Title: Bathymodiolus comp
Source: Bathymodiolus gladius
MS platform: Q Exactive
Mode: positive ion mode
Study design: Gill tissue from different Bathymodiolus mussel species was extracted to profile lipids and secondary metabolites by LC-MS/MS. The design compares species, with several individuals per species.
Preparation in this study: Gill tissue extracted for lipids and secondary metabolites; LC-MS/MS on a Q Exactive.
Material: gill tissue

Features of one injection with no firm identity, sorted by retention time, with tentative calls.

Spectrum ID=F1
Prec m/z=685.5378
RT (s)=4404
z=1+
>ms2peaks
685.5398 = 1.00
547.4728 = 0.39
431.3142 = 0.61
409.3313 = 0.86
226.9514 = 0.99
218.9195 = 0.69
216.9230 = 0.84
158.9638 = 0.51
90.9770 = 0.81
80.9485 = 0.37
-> Tentative composition C41H74NaO6+. A better scan would help confirm this.

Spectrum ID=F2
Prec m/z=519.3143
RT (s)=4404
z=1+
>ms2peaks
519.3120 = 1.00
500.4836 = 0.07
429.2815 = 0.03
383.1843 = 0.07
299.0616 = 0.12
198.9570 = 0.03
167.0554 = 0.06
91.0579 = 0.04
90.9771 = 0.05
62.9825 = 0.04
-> No confident match or formula.

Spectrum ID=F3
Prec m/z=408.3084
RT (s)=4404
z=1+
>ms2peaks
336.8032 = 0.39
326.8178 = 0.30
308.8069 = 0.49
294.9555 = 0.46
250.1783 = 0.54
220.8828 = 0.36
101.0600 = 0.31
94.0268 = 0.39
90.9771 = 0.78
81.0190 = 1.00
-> Small ions: 101.0600 C5H9O2+.
